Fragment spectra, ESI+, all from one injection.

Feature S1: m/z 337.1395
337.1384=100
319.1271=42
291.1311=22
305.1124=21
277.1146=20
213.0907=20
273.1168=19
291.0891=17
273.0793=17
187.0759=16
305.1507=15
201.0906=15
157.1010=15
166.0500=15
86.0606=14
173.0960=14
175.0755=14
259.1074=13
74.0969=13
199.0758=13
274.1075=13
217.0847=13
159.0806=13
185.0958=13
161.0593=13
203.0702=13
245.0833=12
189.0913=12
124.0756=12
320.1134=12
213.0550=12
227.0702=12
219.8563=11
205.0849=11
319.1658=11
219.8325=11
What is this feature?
Mass differences fit NH3 to 320.1134. By mass alone: 166.0500 C8H8NO3+, 159.0806 C11H11O+, 86.0606 C4H8NO+, 74.0969 C4H12N+. Formula: undetermined. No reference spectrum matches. RT 2.4 min.

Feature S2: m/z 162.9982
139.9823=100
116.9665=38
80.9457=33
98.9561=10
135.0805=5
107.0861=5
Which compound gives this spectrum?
Likely inorganic or metal-containing ion. A better scan would help confirm this. Confidence 0.78. RT 2.4 min.

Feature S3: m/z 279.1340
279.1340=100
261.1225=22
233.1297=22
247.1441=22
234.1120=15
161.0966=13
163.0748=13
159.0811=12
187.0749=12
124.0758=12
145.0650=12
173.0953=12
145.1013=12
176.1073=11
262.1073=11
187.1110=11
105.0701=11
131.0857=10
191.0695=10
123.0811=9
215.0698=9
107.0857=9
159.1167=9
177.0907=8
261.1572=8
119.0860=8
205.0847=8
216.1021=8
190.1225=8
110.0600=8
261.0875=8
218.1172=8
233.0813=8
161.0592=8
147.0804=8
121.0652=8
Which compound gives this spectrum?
Best ion formula, uncertain: C14H19N2O4+. A better scan would help confirm this. Confidence 0.79. RT 2.4 min.
Annotated peaks: 105.0701 = C8H9+ | 107.0857 = C8H11+ | 110.0600 = C6H8NO+ | 119.0860 = C9H11+ | 121.0652 = C8H9O+ | 123.0811 = C8H11O+ | 124.0758 = C7H10NO+ | 131.0857 = C10H11+ | 145.0650 = C10H9O+ | 145.1013 = C11H13+ | 147.0804 = C10H11O+ | 159.0811 = C11H11O+ | 159.1167 = C12H15+ | 161.0966 = C11H13O+ | 176.1073 = C11H14NO+ | 177.0907 = C11H13O2+ | 190.1225 = C12H16NO+ (loss of C2H3NO3) | 216.1021 = C13H14NO2+ (loss of CH5NO2) | 233.0813 = C13H13O4+ (loss of CH6N2) | 233.1297 = C13H17N2O2+ (loss of CH2O2) | 279.1340 = precursor

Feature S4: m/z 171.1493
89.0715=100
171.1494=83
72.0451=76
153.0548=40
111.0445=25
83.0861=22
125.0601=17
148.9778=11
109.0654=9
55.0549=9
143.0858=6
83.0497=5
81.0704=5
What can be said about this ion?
[M+H]+ of C9H18N2O; best candidate, uncertain: 3-Cyclohexyl-1,1-dimethylurea, CN(C)C(=O)NC1CCCCC1. Confidence 0.62. RT 2.5 min.
Possible structures for C9H18N2O [M+H]+ (probability): 0.62 3-Cyclohexyl-1,1-dimethylurea, CN(C)C(=O)NC1CCCCC1 | 0.38 none of these
Annotated peaks: 55.0549 = C4H7+ | 72.0451 = C3H6NO+ (loss of C6H13N) | 81.0704 = C6H9+ (loss of C3H10N2O) | 83.0497 = C5H7O+ (loss of C4H12N2) | 83.0861 = C6H11+ (loss of C3H8N2O) | 89.0715 = C3H9N2O+ (loss of C6H10) | 171.1494 = precursor

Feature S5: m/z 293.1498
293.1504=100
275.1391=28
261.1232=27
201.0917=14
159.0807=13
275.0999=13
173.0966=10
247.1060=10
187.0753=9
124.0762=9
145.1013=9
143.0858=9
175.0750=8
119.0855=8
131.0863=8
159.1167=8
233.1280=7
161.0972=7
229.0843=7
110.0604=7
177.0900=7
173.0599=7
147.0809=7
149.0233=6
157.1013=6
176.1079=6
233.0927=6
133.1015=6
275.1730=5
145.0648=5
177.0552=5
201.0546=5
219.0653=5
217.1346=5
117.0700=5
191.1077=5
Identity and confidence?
Ion C15H21N2O4+, likely [M+H]+ of C15H20N2O4; structure open. Confidence 0.83. RT 2.5 min.
Annotated peaks: 110.0604 = C6H8NO+ | 117.0700 = C9H9+ | 119.0855 = C9H11+ | 124.0762 = C7H10NO+ | 131.0863 = C10H11+ | 133.1015 = C10H13+ | 143.0858 = C11H11+ | 145.0648 = C10H9O+ | 145.1013 = C11H13+ | 147.0809 = C10H11O+ | 149.0233 = C8H5O3+ | 157.1013 = C12H13+ | 159.0807 = C11H11O+ | 159.1167 = C12H15+ | 161.0972 = C11H13O+ | 173.0599 = C11H9O2+ | 173.0966 = C12H13O+ | 176.1079 = C11H14NO+ | 177.0552 = C10H9O3+ | 187.0753 = C12H11O2+ | 191.1077 = C12H15O2+ | 201.0546 = C12H9O3+ (loss of C3H12N2O) | 201.0917 = C13H13O2+ (loss of C2H8N2O2) | 217.1346 = C13H17N2O+ (loss of C2H4O3) | 219.0653 = C12H11O4+ (loss of C3H10N2) | 233.0927 = C12H13N2O3+ (loss of C3H8O) | 275.1391 = C15H19N2O3+ (loss of H2O) | 293.1504 = precursor

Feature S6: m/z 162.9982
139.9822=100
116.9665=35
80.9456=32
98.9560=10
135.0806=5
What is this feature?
Likely inorganic or metal-containing ion. A better scan would help confirm this. Confidence 0.78. RT 2.5 min.

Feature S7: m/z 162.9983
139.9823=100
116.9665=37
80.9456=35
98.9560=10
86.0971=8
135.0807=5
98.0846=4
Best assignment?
Likely inorganic or metal-containing ion. A better scan would help confirm this. Confidence 0.78. RT 2.6 min.

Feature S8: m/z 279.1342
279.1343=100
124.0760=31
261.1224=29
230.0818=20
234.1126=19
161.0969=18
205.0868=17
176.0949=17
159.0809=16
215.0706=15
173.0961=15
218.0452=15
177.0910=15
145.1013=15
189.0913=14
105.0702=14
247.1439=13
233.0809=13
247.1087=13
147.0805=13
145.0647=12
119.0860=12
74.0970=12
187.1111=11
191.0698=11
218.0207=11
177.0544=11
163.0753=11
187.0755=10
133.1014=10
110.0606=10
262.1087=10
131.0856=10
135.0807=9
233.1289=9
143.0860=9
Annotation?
Best ion formula, uncertain: C14H19N2O4+. Confidence 0.74. RT 2.6 min.
Annotated peaks: 74.0970 = C4H12N+ | 105.0702 = C8H9+ | 110.0606 = C6H8NO+ | 119.0860 = C9H11+ | 124.0760 = C7H10NO+ | 131.0856 = C10H11+ | 133.1014 = C10H13+ | 135.0807 = C9H11O+ | 143.0860 = C11H11+ | 145.0647 = C10H9O+ | 145.1013 = C11H13+ | 147.0805 = C10H11O+ | 159.0809 = C11H11O+ | 161.0969 = C11H13O+ | 163.0753 = C10H11O2+ | 173.0961 = C12H13O+ | 176.0949 = C10H12N2O+• | 177.0544 = C10H9O3+ | 177.0910 = C11H13O2+ | 187.0755 = C12H11O2+ (loss of C2H8N2O2) | 189.0913 = C12H13O2+ (loss of C2H6N2O2) | 205.0868 = C12H13O3+ (loss of C2H6N2O) | 215.0706 = C13H11O3+ (loss of CH8N2O) | 230.0818 = C13H12NO3+ (loss of CH7NO) | 233.0809 = C13H13O4+ (loss of CH6N2) | 233.1289 = C13H17N2O2+ (loss of CH2O2) | 234.1126 = C13H16NO3+ (loss of CH3NO) | 247.1087 = C13H15N2O3+ (loss of CH4O) | 262.1087 = C14H16NO4+ (loss of NH3) | 279.1343 = precursor

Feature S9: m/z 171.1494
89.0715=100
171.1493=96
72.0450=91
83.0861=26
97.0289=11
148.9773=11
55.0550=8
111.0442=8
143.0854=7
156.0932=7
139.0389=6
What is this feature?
Ion C9H19N2O+, likely [M+H]+ of C9H18N2O; structure open. Confidence 0.88. RT 2.6 min.
Possible structures for C9H18N2O [M+H]+ (probability): 0.14 3-Cyclohexyl-1,1-dimethylurea, CN(C)C(=O)NC1CCCCC1 | 0.86 none of these
Annotated peaks: 55.0550 = C4H7+ | 72.0450 = C3H6NO+ (loss of C6H13N) | 83.0861 = C6H11+ (loss of C3H8N2O) | 89.0715 = C3H9N2O+ (loss of C6H10) | 171.1493 = precursor

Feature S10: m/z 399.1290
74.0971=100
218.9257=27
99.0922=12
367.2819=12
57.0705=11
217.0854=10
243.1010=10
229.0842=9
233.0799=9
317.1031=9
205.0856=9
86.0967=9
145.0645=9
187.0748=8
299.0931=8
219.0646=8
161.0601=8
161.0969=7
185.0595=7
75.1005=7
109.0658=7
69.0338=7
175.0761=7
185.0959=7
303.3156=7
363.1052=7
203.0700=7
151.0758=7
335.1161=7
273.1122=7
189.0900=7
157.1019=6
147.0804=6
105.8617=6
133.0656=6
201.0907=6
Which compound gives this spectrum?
Best ion formula, uncertain: C18H23O10+. A better scan would help confirm this. Some main peaks are unassigned, so the spectrum may be mixed. RT 2.7 min.

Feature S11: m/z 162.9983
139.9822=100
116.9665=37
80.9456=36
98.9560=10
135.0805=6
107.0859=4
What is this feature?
Likely inorganic or metal-containing ion. A better scan would help confirm this. Confidence 0.78. RT 2.7 min.

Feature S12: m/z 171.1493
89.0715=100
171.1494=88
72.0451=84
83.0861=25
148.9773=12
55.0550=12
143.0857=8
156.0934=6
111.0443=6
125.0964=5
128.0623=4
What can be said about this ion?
[M+H]+ of C9H18N2O; best candidate, uncertain: 3-Cyclohexyl-1,1-dimethylurea, CN(C)C(=O)NC1CCCCC1. Confidence 0.64. RT 2.7 min.
Possible structures for C9H18N2O [M+H]+ (probability): 0.64 3-Cyclohexyl-1,1-dimethylurea, CN(C)C(=O)NC1CCCCC1 | 0.36 none of these
Annotated peaks: 55.0550 = C4H7+ | 72.0451 = C3H6NO+ (loss of C6H13N) | 83.0861 = C6H11+ (loss of C3H8N2O) | 89.0715 = C3H9N2O+ (loss of C6H10) | 125.0964 = C8H13O+ (loss of CH6N2) | 171.1494 = precursor

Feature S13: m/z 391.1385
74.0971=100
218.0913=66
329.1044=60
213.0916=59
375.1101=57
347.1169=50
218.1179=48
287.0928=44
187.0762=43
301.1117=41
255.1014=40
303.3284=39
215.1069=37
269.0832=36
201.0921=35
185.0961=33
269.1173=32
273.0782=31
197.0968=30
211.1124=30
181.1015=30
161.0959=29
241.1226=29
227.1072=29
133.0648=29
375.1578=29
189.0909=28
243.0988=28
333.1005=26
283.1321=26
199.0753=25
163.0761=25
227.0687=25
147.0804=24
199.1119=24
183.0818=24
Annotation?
Best ion formula, uncertain: C20H23O8+. RT 2.8 min.

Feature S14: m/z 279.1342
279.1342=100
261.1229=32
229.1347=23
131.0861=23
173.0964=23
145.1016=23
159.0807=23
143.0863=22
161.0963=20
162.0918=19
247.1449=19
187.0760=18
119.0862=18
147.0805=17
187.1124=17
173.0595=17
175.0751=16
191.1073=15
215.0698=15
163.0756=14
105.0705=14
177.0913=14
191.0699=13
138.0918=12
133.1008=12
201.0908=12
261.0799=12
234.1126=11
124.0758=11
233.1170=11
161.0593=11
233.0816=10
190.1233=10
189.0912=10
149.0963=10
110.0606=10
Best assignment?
Best ion formula, uncertain: C14H19N2O4+. Confidence 0.79. RT 2.8 min.
Annotated peaks: 105.0705 = C8H9+ | 110.0606 = C6H8NO+ | 119.0862 = C9H11+ | 124.0758 = C7H10NO+ | 131.0861 = C10H11+ | 133.1008 = C10H13+ | 138.0918 = C8H12NO+ | 143.0863 = C11H11+ | 145.1016 = C11H13+ | 147.0805 = C10H11O+ | 149.0963 = C10H13O+ | 159.0807 = C11H11O+ | 161.0593 = C10H9O2+ | 161.0963 = C11H13O+ | 162.0918 = C10H12NO+ | 163.0756 = C10H11O2+ | 173.0595 = C11H9O2+ | 173.0964 = C12H13O+ | 175.0751 = C11H11O2+ | 177.0913 = C11H13O2+ | 187.0760 = C12H11O2+ (loss of C2H8N2O2) | 187.1124 = C13H15O+ (loss of CH4N2O3) | 189.0912 = C12H13O2+ (loss of C2H6N2O2) | 190.1233 = C12H16NO+ (loss of C2H3NO3) | 191.1073 = C12H15O2+ (loss of C2H4N2O2) | 201.0908 = C13H13O2+ (loss of CH6N2O2) | 233.0816 = C13H13O4+ (loss of CH6N2) | 234.1126 = C13H16NO3+ (loss of CH3NO) | 279.1342 = precursor

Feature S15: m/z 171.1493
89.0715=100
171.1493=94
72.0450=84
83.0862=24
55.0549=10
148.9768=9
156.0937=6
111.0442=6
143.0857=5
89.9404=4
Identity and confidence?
Ion C9H19N2O+, likely [M+H]+ of C9H18N2O; structure open. Confidence 0.88. RT 2.8 min.
Possible structures for C9H18N2O [M+H]+ (probability): 0.14 3-Cyclohexyl-1,1-dimethylurea, CN(C)C(=O)NC1CCCCC1 | 0.86 none of these
Annotated peaks: 55.0549 = C4H7+ | 72.0450 = C3H6NO+ (loss of C6H13N) | 83.0862 = C6H11+ (loss of C3H8N2O) | 89.0715 = C3H9N2O+ (loss of C6H10) | 171.1493 = precursor

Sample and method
Source given for the study: environmental samples
Mass spectrometer: Q Exactive HF
Preparation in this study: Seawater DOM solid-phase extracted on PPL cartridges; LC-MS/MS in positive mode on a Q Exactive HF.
Material: seawater dissolved organic matter
Setting: ocean cast 43
Method: LC-MS/MS positive mode, Q Exactive HF
Extract: PPL solid-phase extraction
Study: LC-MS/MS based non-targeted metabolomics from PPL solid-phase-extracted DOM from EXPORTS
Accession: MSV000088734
